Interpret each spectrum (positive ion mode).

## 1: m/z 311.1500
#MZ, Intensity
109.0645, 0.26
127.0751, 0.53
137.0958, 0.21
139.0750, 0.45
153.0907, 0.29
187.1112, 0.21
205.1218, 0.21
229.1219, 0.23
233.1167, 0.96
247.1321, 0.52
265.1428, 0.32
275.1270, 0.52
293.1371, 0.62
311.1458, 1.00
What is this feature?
By mass alone: 137.0958 C9H13O+, 127.0751 C7H11O2+, 109.0645 C7H9O+. tR 5.0 min.

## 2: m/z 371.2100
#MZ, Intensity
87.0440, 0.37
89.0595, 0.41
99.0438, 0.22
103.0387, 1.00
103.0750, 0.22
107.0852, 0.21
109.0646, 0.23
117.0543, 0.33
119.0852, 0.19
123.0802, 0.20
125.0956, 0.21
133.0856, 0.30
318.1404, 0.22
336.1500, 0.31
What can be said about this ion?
By mass alone: 125.0956 C8H13O+, 123.0802 C8H11O+, 119.0852 C9H11+, 117.0543 C5H9O3+, 109.0646 C7H9O+, 107.0852 C8H11+, 103.0750 C5H11O2+, 103.0387 C4H7O3+, 99.0438 C5H7O2+, 89.0595 C4H9O2+, 87.0440 C4H7O2+. Possible markers: 89.0595 (polyethylene glycol unit). tR 5.0 min.

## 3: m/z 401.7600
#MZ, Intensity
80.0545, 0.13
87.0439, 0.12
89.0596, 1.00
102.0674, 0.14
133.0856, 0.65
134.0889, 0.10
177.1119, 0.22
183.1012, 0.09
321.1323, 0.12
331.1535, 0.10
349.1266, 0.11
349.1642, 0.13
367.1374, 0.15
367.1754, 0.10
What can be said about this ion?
By mass alone: 89.0596 C4H9O2+, 87.0439 C4H7O2+. Possible markers: 89.0596 (polyethylene glycol unit). tR 5.1 min.

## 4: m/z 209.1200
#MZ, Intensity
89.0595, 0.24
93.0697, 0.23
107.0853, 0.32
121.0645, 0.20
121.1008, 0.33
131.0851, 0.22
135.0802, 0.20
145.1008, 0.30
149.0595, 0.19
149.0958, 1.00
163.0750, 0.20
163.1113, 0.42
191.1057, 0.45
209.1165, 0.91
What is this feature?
By mass alone: 89.0595 C4H9O2+. Possible markers: 89.0595 (polyethylene glycol unit). tR 5.2 min.

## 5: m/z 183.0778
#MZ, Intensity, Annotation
81.0698, 0.05, C6H9+
95.0853, 0.08, 
98.9839, 1.00, H4O4P+ (C6H12 lost)
109.0645, 0.04, 
109.1009, 0.06, 
119.0852, 0.04, 
123.0801, 0.14, 
123.1164, 0.05, 
127.0151, 0.43, C2H8O4P+ (C4H8 lost)
137.0957, 0.08, 
155.0463, 0.15, C4H12O4P+ (C2H4 lost)
165.0543, 0.05, 
165.0906, 0.08, 
165.1270, 0.04, 
Identity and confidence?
Tentatively Triethyl phosphate, CCOP(=O)(OCC)OCC or a related isomer (C6H15O4P, [M+H]+). A better scan would help confirm this. tR 5.3 min.
Candidates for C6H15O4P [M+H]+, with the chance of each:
  45% Triethyl phosphate, CCOP(=O)(OCC)OCC
  55% not listed

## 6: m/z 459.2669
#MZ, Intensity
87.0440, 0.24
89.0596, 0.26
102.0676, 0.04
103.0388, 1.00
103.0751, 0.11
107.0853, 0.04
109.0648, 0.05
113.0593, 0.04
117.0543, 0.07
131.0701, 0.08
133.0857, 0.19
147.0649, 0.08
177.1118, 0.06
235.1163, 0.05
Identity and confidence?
Formula candidates: C20H40N2NaO8+, score 0.20. By mass alone: 147.0649 C6H11O4+, 131.0701 C6H11O3+, 117.0543 C5H9O3+, 103.0751 C5H11O2+, 103.0388 C4H7O3+, 89.0596 C4H9O2+, 87.0440 C4H7O2+. Possible markers: 89.0596 (polyethylene glycol unit). tR 5.5 min.

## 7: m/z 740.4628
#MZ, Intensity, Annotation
87.0439, 1.00, C4H7O2+
89.0595, 0.59, C4H9O2+
95.0490, 0.09, C6H7O+
103.0390, 0.03, 
113.0594, 0.36, C6H9O2+
117.0546, 0.05, C5H9O3+
117.0908, 0.06, C6H13O2+
131.0698, 0.12, C6H11O3+
133.0855, 0.35, 
139.0750, 0.02, 
157.0858, 0.07, C8H13O3+
175.0964, 0.04, C8H15O4+
177.1115, 0.08, C8H17O4+
447.3450, 0.04, 
Identity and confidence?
Tentatively HO-PEG16-OH, OCCOCCOCCOCCOCCOCCOCCOCCOCCOCCOCCOCCOCCOCCOCCOCCO or a related isomer (C32H66O17, [M+NH4]+). This spectrum alone may not be enough to confirm it. tR 5.6 min.
Candidates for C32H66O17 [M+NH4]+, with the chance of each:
  38% HO-PEG16-OH, OCCOCCOCCOCCOCCOCCOCCOCCOCCOCCOCCOCCOCCOCCOCCOCCO
  62% not listed

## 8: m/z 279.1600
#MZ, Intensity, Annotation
95.0853, 0.40, C7H11+
121.1009, 0.44, 
123.0801, 0.38, C8H11O+
145.1008, 0.43, 
159.1164, 0.41, C12H15+
161.1321, 0.43, C12H17+
215.1063, 0.43, C14H15O2+ (C2H8O2 lost)
215.1422, 0.38, C15H19O+ (CH2O2 + H2O lost)
219.1373, 0.39, C14H19O2+ (C2H4O2 lost)
233.1165, 0.49, C14H17O3+ (C2H6O lost)
243.1374, 0.38, C16H19O2+ (2 H2O lost)
261.1113, 0.54, 
261.1478, 0.79, C16H21O3+ (H2O lost)
279.1579, 1.00, precursor
Best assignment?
Ion formula C16H23O4+; adduct and structure open. A better scan would help confirm this. tR 5.7 min.
